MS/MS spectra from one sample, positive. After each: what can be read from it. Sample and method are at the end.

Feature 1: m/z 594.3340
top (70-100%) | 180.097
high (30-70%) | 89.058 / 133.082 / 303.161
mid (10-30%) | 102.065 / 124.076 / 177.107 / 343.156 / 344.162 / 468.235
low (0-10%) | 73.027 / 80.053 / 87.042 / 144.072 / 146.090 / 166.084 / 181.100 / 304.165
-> Small ions: 102.065 C3H8N3O+, 73.027 C3H5O2+. Elutes at 344 s.

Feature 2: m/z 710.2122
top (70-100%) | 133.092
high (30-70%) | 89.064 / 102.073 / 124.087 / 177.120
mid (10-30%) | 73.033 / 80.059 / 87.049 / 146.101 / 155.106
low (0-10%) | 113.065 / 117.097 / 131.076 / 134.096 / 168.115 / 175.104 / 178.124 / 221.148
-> No confident match or formula. Elutes at 318 s.

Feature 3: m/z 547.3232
top (70-100%) | 89.059 / 133.084
high (30-70%) | 73.028 [C3H5O2+] / 102.067 [C3H8N3O+] / 124.079 / 177.110
mid (10-30%) | 80.054 / 87.043 [C4H7O2+] / 144.075 / 146.091 [C5H12N3O2+]
low (0-10%) | 131.068 / 134.087 / 166.087 [C9H12NO2+] / 174.070 / 196.083 / 221.135 [C17H17+] / 437.230 / 511.195
-> Best ion formula, uncertain: C32H43N4O4+. This scan alone may not settle the call. Elutes at 339 s.

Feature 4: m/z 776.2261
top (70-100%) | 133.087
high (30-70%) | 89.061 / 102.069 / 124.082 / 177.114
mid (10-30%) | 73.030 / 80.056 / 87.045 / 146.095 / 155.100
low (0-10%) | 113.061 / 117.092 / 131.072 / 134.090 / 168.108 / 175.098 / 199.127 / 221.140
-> Small ions: 89.061 C4H9O2+, 87.045 C4H7O2+, 73.030 C3H5O2+. Elutes at 323 s.

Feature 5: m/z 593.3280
top (70-100%) | 180.101
high (30-70%) | 303.168
mid (10-30%) | 181.104 / 304.171 / 343.163
low (0-10%) | 73.029 / 89.060 / 124.076 [C7H10NO+] / 133.085 / 177.111 / 344.170 / 468.246 [C26H34N3O5+ (loss of C7H11NO)] / 469.249 / 591.339
-> Best ion formula, uncertain: C33H45N4O6+. This scan alone may not settle the call. Elutes at 350 s.
Possible structures for C33H44N4O6 [M+H]+ (probability): 0.39 Urobilinogen, CCC1=C(C)C(Cc2[nH]c(Cc3[nH]c(CC4NC(=O)C(C)=C4CC)c(C)c3CCC(=O)O)c(CCC(=O)O)c2C)NC1=O; 0.04 CCC1=C(C)C(Cc2[nH]c(Cc3[nH]c(CC4NC(=O)C(CC)=C4C)c(C)c3CCC(=O)O)c(CCC(=O)O)c2C)NC1=O; 0.57 not listed

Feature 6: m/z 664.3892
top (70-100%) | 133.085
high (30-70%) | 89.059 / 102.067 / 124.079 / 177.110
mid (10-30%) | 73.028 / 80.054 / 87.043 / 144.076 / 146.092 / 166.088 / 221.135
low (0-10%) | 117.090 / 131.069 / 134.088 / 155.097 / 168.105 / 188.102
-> Small ions: 144.076 C5H10N3O2+, 89.059 C4H9O2+, 87.043 C4H7O2+, 73.028 C3H5O2+. Elutes at 343 s.

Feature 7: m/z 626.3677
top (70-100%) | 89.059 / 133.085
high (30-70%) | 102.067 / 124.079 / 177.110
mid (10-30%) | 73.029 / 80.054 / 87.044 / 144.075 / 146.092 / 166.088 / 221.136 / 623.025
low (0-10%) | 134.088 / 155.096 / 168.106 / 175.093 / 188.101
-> Small ions: 89.059 C4H9O2+, 87.044 C4H7O2+, 73.029 C3H5O2+. Elutes at 343 s.

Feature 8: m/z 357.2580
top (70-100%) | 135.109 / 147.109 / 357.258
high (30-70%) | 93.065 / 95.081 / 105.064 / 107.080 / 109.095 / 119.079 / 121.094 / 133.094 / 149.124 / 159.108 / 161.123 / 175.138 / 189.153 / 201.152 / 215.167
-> Small ions: 107.080 C3H11N2O2+. Elutes at 335 s.

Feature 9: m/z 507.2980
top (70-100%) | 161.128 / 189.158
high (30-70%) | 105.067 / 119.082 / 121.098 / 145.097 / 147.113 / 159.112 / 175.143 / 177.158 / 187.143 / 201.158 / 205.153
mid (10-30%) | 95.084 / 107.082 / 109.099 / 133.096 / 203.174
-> Small ions: 133.096 C5H13N2O2+. Elutes at 344 s.

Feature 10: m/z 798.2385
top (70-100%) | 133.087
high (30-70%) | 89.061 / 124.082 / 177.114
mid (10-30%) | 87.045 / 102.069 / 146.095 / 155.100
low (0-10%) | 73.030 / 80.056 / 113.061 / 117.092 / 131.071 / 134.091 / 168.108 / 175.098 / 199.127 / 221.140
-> Small ions: 89.061 C4H9O2+, 87.045 C4H7O2+, 73.030 C3H5O2+. Elutes at 323 s.

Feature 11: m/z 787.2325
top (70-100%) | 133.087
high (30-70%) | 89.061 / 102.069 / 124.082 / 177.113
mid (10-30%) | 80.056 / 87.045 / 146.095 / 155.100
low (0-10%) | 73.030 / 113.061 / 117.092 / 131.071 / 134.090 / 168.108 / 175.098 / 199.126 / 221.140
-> Small ions: 89.061 C4H9O2+, 87.045 C4H7O2+, 73.030 C3H5O2+. Elutes at 323 s.

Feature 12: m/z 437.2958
top (70-100%) | 204.173 / 267.204 / 276.193
high (30-70%) | 339.224
mid (10-30%) | 125.095 [C8H13O+] / 205.177 / 268.207 / 277.197 / 321.215 [C18H29N2O3+ (loss of C6H12O2)] / 437.297
low (0-10%) | 97.102 [C7H13+] / 130.084 / 138.126 / 222.183 / 258.182 / 275.210 / 340.229 / 397.270 [C21H37N2O5+ (loss of C3H4)]
-> Best ion formula, uncertain: C24H41N2O5+. Elutes at 342 s.

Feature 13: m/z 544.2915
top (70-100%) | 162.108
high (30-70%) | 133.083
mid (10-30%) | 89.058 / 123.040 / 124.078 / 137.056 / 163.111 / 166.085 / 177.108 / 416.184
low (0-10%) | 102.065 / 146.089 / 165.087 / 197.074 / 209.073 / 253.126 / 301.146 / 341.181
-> Small ions: 124.078 C7H10NO+, 102.065 C3H8N3O+. Elutes at 359 s.

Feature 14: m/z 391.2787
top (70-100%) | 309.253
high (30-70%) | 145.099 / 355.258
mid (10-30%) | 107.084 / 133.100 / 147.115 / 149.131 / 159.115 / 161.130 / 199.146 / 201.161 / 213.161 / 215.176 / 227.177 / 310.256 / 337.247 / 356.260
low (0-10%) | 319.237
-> Mass differences fit 2 H2O to 355.258, 3 H2O to 337.247. Candidate ion formulas, none certain: C19H39N2O6+, score 0.24. Elutes at 366 s.

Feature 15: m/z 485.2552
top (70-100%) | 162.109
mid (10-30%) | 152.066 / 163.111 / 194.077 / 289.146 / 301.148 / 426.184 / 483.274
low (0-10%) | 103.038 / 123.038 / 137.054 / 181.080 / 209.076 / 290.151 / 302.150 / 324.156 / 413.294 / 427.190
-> Mass differences fit C3H9N to 426.184. Small ions: 103.038 C4H7O3+. Elutes at 359 s.

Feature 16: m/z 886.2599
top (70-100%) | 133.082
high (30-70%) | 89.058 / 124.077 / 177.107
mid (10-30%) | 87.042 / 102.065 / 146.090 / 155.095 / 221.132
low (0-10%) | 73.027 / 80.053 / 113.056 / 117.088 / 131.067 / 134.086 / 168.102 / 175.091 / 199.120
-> Small ions: 102.065 C3H8N3O+, 73.027 C3H5O2+. Elutes at 328 s.

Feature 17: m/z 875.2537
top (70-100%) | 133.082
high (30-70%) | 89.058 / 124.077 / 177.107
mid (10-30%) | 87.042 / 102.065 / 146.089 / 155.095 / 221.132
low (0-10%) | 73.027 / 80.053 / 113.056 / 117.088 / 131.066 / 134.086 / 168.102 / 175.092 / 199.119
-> Small ions: 102.065 C3H8N3O+, 73.027 C3H5O2+. Elutes at 328 s.

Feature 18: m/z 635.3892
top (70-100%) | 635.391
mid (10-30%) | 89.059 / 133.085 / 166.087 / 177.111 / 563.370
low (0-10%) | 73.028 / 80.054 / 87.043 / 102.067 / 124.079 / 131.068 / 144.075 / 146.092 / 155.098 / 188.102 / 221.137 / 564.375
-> Small ions: 144.075 C5H10N3O2+, 89.059 C4H9O2+, 87.043 C4H7O2+, 73.028 C3H5O2+. Elutes at 363 s.

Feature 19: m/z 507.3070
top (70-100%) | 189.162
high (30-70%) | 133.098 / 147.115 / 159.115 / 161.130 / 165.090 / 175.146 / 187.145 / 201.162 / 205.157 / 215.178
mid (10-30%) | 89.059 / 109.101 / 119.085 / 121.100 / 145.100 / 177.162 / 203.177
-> Small ions: 89.059 C4H9O2+. Elutes at 342 s.

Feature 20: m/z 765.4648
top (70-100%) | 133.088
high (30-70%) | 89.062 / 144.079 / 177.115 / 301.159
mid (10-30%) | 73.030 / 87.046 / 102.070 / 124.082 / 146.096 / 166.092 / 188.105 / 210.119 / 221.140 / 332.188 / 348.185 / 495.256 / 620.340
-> Small ions: 89.062 C4H9O2+, 87.046 C4H7O2+, 73.030 C3H5O2+. Elutes at 341 s.

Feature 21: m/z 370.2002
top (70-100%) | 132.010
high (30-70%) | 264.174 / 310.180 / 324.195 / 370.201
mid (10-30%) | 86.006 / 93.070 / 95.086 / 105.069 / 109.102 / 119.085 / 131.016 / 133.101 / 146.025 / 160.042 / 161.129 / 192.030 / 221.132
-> Mass differences fit CH2O2 to 324.195, C2H4O2 to 310.180. Elutes at 342 s.

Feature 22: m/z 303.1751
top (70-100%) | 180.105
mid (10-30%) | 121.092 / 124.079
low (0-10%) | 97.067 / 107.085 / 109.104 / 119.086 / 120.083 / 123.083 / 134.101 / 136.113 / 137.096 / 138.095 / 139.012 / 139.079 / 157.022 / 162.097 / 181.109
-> Candidate ion formulas, none certain: C14H27N2O3S+, score 0.11. Elutes at 349 s.

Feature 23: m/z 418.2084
top (70-100%) | 130.064 [C9H8N+] / 289.152
high (30-70%) | 229.132 [C14H17N2O+ (loss of C11H11NO2)] / 301.152 [C17H21N2O3+ (loss of C8H7N)]
mid (10-30%) | 131.067 / 290.156
low (0-10%) | 97.064 [C6H9O+] / 119.086 / 123.078 [C3H11N2O3+] / 139.008 / 159.117 [C12H15+] / 165.089 / 230.132 [C13H16N3O+ (loss of C12H12O2)] / 271.138 / 273.155 / 302.152 / 415.295 / 416.308
-> Likely formula C25H27N3O3 ([M+H]+, ion C25H28N3O3+). Elutes at 354 s.

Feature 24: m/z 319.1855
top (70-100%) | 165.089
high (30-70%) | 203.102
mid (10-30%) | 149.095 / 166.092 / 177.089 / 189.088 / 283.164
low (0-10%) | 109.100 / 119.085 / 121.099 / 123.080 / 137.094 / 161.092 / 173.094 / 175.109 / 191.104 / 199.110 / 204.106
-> Mass differences fit 2 H2O to 283.164. Candidate ion formulas, none certain: C14H27N2O6+, score 0.51. If right, neutral C14H26N2O6, [M+H]+. If C14H27N2O6+: assigned ions: 283.164 C14H23N2O4+, 203.102 C8H15N2O4+, 199.110 C9H15N2O3+, 191.104 C7H15N2O4+, 189.088 C7H13N2O4+, 177.089 C6H13N2O4+, 175.109 C7H15N2O3+, 173.094 C7H13N2O3+, 165.089 C5H13N2O4+, 161.092 C6H13N2O3+, 137.094 C4H13N2O3+, 123.080 C8H11O+, 121.099 C4H13N2O2+, 119.085 C9H11+, 109.100 C8H13+. Elutes at 339 s.

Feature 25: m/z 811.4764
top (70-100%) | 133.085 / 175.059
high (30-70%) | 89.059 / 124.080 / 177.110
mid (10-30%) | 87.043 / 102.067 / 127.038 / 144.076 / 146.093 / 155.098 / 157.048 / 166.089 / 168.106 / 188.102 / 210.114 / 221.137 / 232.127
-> Small ions: 144.076 C5H10N3O2+, 89.059 C4H9O2+, 87.043 C4H7O2+. Elutes at 351 s.

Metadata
Organism or sample type: Homo sapiens
Acquired on: maXis
Extract: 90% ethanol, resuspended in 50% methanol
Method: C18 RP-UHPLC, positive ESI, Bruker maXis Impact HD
Material: feces (swab extract)
Study: feeding study
Keywords: human, fecal, swab wash test
